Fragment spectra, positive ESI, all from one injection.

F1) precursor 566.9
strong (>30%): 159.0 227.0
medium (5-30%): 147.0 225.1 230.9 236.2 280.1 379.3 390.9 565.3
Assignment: Probably not a sample metabolite as such: salt cluster ion, C8O8F12Na5+. A better scan would help confirm this. Retention time: 560 s.

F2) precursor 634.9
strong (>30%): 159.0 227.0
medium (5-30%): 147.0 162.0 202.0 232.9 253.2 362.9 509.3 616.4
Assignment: Reads as inorganic or metal-containing ion. Retention time: 560 s.

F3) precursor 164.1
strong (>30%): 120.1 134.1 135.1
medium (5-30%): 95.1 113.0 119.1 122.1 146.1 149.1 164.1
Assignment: C11H18N+; most likely C11H17N as [M+H]+. No structure assigned. Retention time: 567 s.

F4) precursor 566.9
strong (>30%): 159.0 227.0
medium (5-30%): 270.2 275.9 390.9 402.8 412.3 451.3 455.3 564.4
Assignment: Probably not a sample metabolite as such: salt cluster ion, C8O8F12Na5+. A better scan would help confirm this. Retention time: 568 s.

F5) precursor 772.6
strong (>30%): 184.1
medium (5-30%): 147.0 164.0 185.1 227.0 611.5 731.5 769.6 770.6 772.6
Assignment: C44H87NO7P+; most likely C44H86NO7P as [M+H]+. No structure assigned. A better scan would help confirm this. Retention time: 570 s.

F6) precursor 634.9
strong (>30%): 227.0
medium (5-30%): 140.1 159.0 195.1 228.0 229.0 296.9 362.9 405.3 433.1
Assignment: Reads as inorganic or metal-containing ion. A better scan would help confirm this. Retention time: 573 s.

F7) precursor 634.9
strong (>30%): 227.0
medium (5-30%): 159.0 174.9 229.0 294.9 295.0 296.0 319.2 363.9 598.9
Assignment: Reads as inorganic or metal-containing ion. Retention time: 574 s.

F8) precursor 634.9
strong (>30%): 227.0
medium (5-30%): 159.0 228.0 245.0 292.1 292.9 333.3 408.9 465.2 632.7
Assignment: Reads as inorganic or metal-containing ion. Retention time: 577 s.

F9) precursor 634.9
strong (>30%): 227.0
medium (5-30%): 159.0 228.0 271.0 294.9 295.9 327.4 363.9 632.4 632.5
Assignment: Reads as inorganic or metal-containing ion. A better scan would help confirm this. Retention time: 578 s.

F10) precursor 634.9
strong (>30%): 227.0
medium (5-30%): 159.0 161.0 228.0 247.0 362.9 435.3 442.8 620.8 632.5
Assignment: Reads as inorganic or metal-containing ion. A better scan would help confirm this. Retention time: 582 s.

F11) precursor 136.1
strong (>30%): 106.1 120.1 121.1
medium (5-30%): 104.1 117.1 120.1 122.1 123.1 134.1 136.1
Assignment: The ion is C9H14N+. Retention time: 584 s.

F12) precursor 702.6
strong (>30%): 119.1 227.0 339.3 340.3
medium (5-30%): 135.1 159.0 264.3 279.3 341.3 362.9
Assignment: Tentative composition C39H77NO7P+. A better scan would help confirm this. Retention time: 590 s.

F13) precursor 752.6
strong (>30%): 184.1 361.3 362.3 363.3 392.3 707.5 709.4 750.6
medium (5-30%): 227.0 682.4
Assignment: Tentative composition C43H79NO7P+. A better scan would help confirm this. Retention time: 594 s.

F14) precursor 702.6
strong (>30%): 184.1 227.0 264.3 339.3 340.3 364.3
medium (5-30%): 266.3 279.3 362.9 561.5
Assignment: Tentative composition C39H77NO7P+. A better scan would help confirm this. Retention time: 595 s.

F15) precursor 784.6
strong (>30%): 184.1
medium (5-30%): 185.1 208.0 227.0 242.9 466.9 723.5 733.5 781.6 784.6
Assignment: A weak lead: PC 36:3, C44H82NO8P, [M+H]+. A better scan would help confirm this. Retention time: 602 s.

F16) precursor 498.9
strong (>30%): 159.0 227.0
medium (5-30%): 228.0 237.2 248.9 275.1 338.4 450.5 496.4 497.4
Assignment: Reads as inorganic or metal-containing ion. A better scan would help confirm this. Retention time: 605 s.

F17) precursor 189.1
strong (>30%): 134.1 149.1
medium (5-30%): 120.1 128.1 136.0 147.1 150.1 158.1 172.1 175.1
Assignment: The ion is C12H17N2+. A better scan would help confirm this. Retention time: 614 s.

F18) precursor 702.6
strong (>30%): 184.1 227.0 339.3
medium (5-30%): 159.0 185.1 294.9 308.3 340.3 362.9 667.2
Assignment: Tentative composition C39H77NO7P+. A better scan would help confirm this. Retention time: 615 s.

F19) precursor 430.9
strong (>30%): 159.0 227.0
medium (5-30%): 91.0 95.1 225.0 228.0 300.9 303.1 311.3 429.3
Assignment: Reads as inorganic or metal-containing ion. Retention time: 624 s.

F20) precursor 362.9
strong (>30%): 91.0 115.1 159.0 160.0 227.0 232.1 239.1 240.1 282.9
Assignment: Reads as inorganic or metal-containing ion. Retention time: 626 s.

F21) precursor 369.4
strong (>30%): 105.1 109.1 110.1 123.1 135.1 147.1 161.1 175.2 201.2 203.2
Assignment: The ion is C27H45+. A better scan would help confirm this. Retention time: 635 s.

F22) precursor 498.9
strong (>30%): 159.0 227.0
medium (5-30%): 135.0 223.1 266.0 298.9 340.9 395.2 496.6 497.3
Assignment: Reads as inorganic or metal-containing ion. A better scan would help confirm this. Retention time: 635 s.

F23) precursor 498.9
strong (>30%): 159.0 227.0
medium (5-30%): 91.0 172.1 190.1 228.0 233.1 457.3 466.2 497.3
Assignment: Reads as inorganic or metal-containing ion. A better scan would help confirm this. Retention time: 637 s.

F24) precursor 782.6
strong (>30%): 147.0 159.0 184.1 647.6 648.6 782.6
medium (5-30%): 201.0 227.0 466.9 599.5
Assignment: Tentative composition C42H82NNaO8P+. Another ion of the same compound would help confirm this. Retention time: 641 s.

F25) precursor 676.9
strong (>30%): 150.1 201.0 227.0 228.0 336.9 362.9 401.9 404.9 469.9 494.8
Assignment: Reads as inorganic or metal-containing ion. Retention time: 642 s.

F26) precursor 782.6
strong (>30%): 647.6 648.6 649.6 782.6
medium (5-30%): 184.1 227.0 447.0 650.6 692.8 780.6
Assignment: Tentative composition C42H82NNaO8P+. Another ion of the same compound would help confirm this. Retention time: 650 s.

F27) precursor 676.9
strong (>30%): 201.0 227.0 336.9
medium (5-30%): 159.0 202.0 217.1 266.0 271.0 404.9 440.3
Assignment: Reads as inorganic or metal-containing ion. Retention time: 652 s.

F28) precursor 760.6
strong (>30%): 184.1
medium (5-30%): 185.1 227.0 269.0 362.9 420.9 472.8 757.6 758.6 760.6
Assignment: Tentative composition C42H83NO8P+. Retention time: 653 s.

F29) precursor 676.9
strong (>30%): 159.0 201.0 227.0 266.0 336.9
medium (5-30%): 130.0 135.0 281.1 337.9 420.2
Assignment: Reads as inorganic or metal-containing ion. Retention time: 653 s.

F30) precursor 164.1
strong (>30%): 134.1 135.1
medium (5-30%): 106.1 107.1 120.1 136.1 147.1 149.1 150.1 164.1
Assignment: C11H18N+; most likely C11H17N as [M+H]+. No structure assigned. A better scan would help confirm this. Retention time: 668 s.

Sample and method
Sample origin: Homo sapiens
Instrument: maXis
Material: sputum
Extract: ethyl acetate then methanol
Clinical group: cystic fibrosis
Method: Bruker maXis qTOF, positive mode, LC-MS/MS
Project: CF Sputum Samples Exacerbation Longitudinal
Tags: cystic fibrosis, sputum
